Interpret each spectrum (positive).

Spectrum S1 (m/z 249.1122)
57.0676:2 57.0704:10[C4H9+ (loss of C10H8O4)] 122.0712:1 123.0439:15[C7H7O2+ (loss of C7H10O2)] 123.0791:1 133.1009:1 137.0597:3[C8H9O2+ (loss of C6H8O2)] 165.0545:32[C9H9O3+ (loss of C5H8O)] 175.1114:2[C12H15O+ (loss of C2H2O3)] 189.1271:2 193.1221:12[C12H17O2+ (loss of C2O2)] 221.1380:1 233.1537:2 249.1115:100[C14H17O4+ precursor]
Best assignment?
C14H17O4+; most likely C14H16O4 as [M+H]+. No structure assigned. Confidence 0.84. Eluted at 20.6 min.

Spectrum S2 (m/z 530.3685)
59.0488:9[C3H7O+] 71.0852:10[C5H11+] 85.1008:8[C6H13+] 87.0437:5[C4H7O2+] 117.0543:100[C5H9O3+] 121.0645:13[C8H9O+] 135.0802:4 147.0800:5[C10H11O+] 161.0808:4[C7H13O4+] 165.0907:7[C10H13O2+] 247.2051:23[C17H27O+] 291.2310:12[C19H31O2+]
What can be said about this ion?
[M+NH4]+ of C28H48O8; a weak lead is CCCCCCCCCc1ccc(OCCOCCOCCOCCOCCOCC(=O)OC)cc1 or something close to it. Confidence 0.51. Eluted at 20.2 min.
Chance of each structure for C28H48O8 [M+NH4]+: CCCCCCCCCc1ccc(OCCOCCOCCOCCOCCOCC(=O)OC)cc1: 27%; CCCCCCC(C)(C)c1ccc(OCCOCCOCCOCCOCCOCC(=O)OC)cc1 (in silico): 9%; none of these: 64%

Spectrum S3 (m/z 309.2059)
85.0281:17[C4H5O2+] 115.0388:41[C5H7O3+ (loss of C13H22O)] 133.1010:11[C10H13+ (loss of C8H16O4)] 137.0596:8[C8H9O2+ (loss of C10H20O2)] 165.0545:21[C9H9O3+ (loss of C9H20O)] 175.1116:21[C12H15O+ (loss of C6H14O3)] 179.1066:13[C11H15O2+ (loss of C7H14O2)] 193.1221:43[C12H17O2+ (loss of C6H12O2)] 203.1064:9 221.1169:100[C13H17O3+ (loss of C5H12O)] 222.1203:8 249.1845:14[C16H25O2+ (loss of C2H4O2)] 253.1431:28[C14H21O4+ (loss of C4H8)] 277.1794:9[C17H25O3+ (loss of CH4O)]
What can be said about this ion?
C18H29O4+; most likely C18H28O4 as [M+H]+. No structure assigned. Confidence 0.81. Eluted at 19.9 min.

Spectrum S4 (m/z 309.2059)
85.0281:19[C4H5O2+] 87.0438:4 115.0388:47[C5H7O3+ (loss of C13H22O)] 133.1010:7[C10H13+ (loss of C8H16O4)] 161.0960:5[C11H13O+ (loss of C7H16O3)] 165.0546:19[C9H9O3+ (loss of C9H20O)] 175.1116:15[C12H15O+ (loss of C6H14O3)] 179.1066:8[C11H15O2+ (loss of C7H14O2)] 193.1222:22[C12H17O2+ (loss of C6H12O2)] 203.1064:8 221.1170:100[C13H17O3+ (loss of C5H12O)] 222.1204:7 249.1847:6[C16H25O2+ (loss of C2H4O2)] 253.1432:26[C14H21O4+ (loss of C4H8)]
Identity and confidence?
C18H29O4+; most likely C18H28O4 as [M+H]+. No structure assigned. Confidence 0.83. Eluted at 20.3 min.

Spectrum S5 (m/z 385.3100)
57.0697:1 99.0802:1[C6H11O+] 123.0802:1[C8H11O+] 179.1430:1[C12H19O+] 217.1221:4[C14H17O2+ (loss of C12H24)] 273.1847:6[C18H25O2+ (loss of C8H16)] 274.1882:1 329.2471:18[C22H33O2+ (loss of C4H8)] 330.2506:4 353.3241:2 385.3094:100[C26H41O2+ precursor]
What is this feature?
C26H41O2+; most likely C26H40O2 as [M+H]+. No structure assigned. Confidence 0.80. Eluted at 22.0 min.

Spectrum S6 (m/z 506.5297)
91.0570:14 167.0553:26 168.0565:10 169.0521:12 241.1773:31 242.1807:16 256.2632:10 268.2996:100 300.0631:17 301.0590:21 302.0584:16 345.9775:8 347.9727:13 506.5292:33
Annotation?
[M+H]+ of C34H67NO; a weak lead is N-[(Z)-octadec-9-enyl]hexadecanamide, CCCCCCCCC=CCCCCCCCCNC(=O)CCCCCCCCCCCCCCC or something close to it. Eluted at 21.5 min.

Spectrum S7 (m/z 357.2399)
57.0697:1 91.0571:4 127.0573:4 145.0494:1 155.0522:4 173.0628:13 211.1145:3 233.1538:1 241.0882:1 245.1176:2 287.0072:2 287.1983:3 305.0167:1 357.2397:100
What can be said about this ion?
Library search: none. No formula scored well. Fragments with one fitting formula: 145.0494 C6H9O4+, 57.0697 C4H9+. Eluted at 20.3 min.

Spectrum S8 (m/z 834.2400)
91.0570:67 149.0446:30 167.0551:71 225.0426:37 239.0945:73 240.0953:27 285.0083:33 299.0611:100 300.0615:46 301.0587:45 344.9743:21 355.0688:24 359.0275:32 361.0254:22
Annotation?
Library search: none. No formula scored well. Fragments with one fitting formula: 149.0446 C5H9O5+. Eluted at 24.0 min.

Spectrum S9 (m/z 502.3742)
71.0853:30[C5H11+] 85.1009:18[C6H13+] 87.0443:7[C4H7O2+] 89.0594:100 93.0698:6[C7H9+] 121.0648:81[C8H9O+] 133.0858:52 147.0802:23[C10H11O+] 163.1126:6 165.0909:47[C10H13O2+] 177.1131:10 209.1180:6[C12H17O3+] 247.2056:63[C17H27O+] 291.2315:32
What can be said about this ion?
[M+NH4]+ of C27H48O7; a weak lead is CCCCCCCCCc1ccc(OCCOCCOCCOCCOCCOCCO)cc1 or something close to it. Likely class: Phenol ethers. Confidence 0.52. Eluted at 19.5 min.
Chance of each structure for C27H48O7 [M+NH4]+: CCCCCCCCCc1ccc(OCCOCCOCCOCCOCCOCCO)cc1: 41%; CCCCCCC(C)(C)c1ccc(OCCOCCOCCOCCOCCOCCO)cc1: 15%; CCCCCCCCCc1ccccc1OCCOCCOCCOCCOCCOCCO: 5%; none of these: 39%

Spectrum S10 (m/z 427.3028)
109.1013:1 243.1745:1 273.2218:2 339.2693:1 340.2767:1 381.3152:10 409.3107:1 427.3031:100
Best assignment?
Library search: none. Ranked ion formulas (unconfirmed): C28H43OS+, score 0.28. Fragments with one fitting formula: 109.1013 C8H13+. Eluted at 20.8 min.

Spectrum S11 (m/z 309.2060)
85.0281:24[C4H5O2+] 115.0387:51[C5H7O3+ (loss of C13H22O)] 133.1010:10[C10H13+ (loss of C8H16O4)] 137.0599:7[C8H9O2+ (loss of C10H20O2)] 161.0958:7[C11H13O+ (loss of C7H16O3)] 165.0545:21[C9H9O3+ (loss of C9H20O)] 175.1116:20[C12H15O+ (loss of C6H14O3)] 179.1065:10[C11H15O2+ (loss of C7H14O2)] 193.1222:38[C12H17O2+ (loss of C6H12O2)] 203.1065:11 221.1170:100[C13H17O3+ (loss of C5H12O)] 245.1529:7[C16H21O2+ (loss of C2H8O2)] 249.1844:10[C16H25O2+ (loss of C2H4O2)] 253.1429:28[C14H21O4+ (loss of C4H8)]
Which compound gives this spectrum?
C18H29O4+; most likely C18H28O4 as [M+H]+. No structure assigned. Confidence 0.82. Eluted at 26.9 min.

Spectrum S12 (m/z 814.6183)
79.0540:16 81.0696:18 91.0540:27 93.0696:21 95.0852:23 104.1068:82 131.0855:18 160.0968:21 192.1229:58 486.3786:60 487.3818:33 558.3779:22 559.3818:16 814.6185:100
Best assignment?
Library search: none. No formula scored well. Fragments with one fitting formula: 160.0968 C7H14NO3+, 131.0855 C10H11+, 104.1068 C5H14NO+, 95.0852 C7H11+, 93.0696 C7H9+, 91.0540 C7H7+, 81.0696 C6H9+, 79.0540 C6H7+. Commonly read as 104.1068 (choline), 91.0540 (benzyl or tropylium), though other structures fit. Eluted at 21.0 min.

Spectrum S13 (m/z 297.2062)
57.0702:11[C4H9+] 107.0850:10[C8H11+ (loss of C9H18O4)] 115.0388:44[C5H7O3+ (loss of C12H22O)] 122.0712:24 149.0963:9[C10H13O+ (loss of C7H16O3)] 167.1065:83[C10H15O2+ (loss of C7H14O2)] 181.1224:16[C11H17O2+ (loss of C6H12O2)] 199.1330:21[C11H19O3+ (loss of C6H10O)] 209.1170:12[C12H17O3+ (loss of C5H12O)] 213.1115:8[C11H17O4+ (loss of C6H12)] 223.1324:26[C13H19O3+ (loss of C4H10O)] 237.1846:100[C15H25O2+ (loss of C2H4O2)] 241.0999:14 265.1797:23[C16H25O3+ (loss of CH4O)]
What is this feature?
C17H29O4+; most likely C17H28O4 as [M+H]+. No structure assigned. Confidence 0.80. Eluted at 19.9 min.

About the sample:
Sample origin: Ostreopsis
MS platform: LTQ Orbitrap Elite
Material: culture supernatant
Extract: PPL solid phase extraction at pH 2
Project: Non-targted LC-MS/MS of Ostreopsis exometabolome from culture PPL extracts and PLTX standard
Tags: Ostreopsis, DOM, exometabolome
